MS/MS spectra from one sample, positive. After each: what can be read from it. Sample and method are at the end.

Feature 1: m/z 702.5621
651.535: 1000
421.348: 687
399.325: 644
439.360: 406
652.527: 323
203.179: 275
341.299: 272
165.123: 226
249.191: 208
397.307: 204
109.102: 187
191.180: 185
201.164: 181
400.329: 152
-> Low-mass fragments fit 109.102 C8H13+. No confident formula. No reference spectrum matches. RT 16.6 min.

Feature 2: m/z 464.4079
429.373: 1000 = C29H49O2+ (loss of H2O + NH3)
430.376: 187
165.091: 165 = C10H13O2+
405.353: 71
369.275: 56
163.112: 37
123.117: 18
219.139: 17
175.147: 14
447.344: 12
411.368: 12
205.086: 11
447.369: 11
205.122: 10
-> Tentative composition C29H54NO3+. Another ion of the same compound would help confirm this. RT 16.5 min.

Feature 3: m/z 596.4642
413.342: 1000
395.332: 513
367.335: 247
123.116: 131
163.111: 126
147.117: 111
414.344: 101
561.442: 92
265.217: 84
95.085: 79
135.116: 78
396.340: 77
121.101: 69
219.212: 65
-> Formula candidates: C38H62NO4+ 0.45. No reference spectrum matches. RT 16.5 min.

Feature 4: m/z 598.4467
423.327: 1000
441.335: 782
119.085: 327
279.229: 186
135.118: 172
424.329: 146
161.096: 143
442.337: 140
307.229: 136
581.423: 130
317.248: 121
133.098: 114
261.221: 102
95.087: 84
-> Mass differences fit NH3 to 581.423. Low-mass fragments fit 135.118 C10H15+, 95.087 C7H11+. No confident formula. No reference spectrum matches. RT 16.6 min.

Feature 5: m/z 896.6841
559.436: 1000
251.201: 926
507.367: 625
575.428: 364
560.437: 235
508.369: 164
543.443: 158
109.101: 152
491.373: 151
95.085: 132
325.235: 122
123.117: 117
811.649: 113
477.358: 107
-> Low-mass fragments fit 123.117 C9H15+. No confident formula. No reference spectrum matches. RT 16.6 min.

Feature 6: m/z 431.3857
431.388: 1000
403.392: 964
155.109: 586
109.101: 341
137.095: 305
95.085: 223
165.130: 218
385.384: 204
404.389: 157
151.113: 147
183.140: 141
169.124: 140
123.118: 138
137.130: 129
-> Mass differences fit CO to 403.392. Low-mass fragments fit 123.118 C9H15+. No confident formula. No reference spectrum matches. RT 16.6 min.

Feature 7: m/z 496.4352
151.111: 1000 = C10H15O+
169.122: 528 = C10H17O2+
445.404: 285
277.288: 186 = C20H37+
123.117: 147 = C9H15+
95.085: 109 = C7H11+
109.101: 95 = C8H13+
461.408: 65
97.101: 59 = C7H13+
81.070: 56 = C6H9+
446.401: 51 = C29H52NO2+ (loss of CH6O2)
152.117: 48
417.408: 46 = C29H53O+ (loss of CH5NO3)
83.086: 45 = C6H11+
-> Likely formula C30H54O4 ([M+NH4]+, ion C30H58NO4+). RT 16.6 min.

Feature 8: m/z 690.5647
639.534: 1000
421.348: 719 = C23H49O6+
439.357: 438
397.309: 304
165.127: 272 = C11H17O+
640.538: 251
203.180: 250 = C15H23+
249.184: 218 = C16H25O2+
191.179: 211 = C14H23+
269.225: 211 = C20H29+
403.334: 196
201.164: 163 = C15H21+
181.122: 128 = C11H17O2+
422.354: 127
-> Likely formula C42H72O6 ([M+NH4]+, ion C42H76NO6+). RT 16.6 min.

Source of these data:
Organism: Euphorbia milii
Instrument: Maxis II q-TOF
Preparation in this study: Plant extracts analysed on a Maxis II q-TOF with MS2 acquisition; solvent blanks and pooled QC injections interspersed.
Dataset: Various plant parts
Keywords: Euphorbia, LC-MS
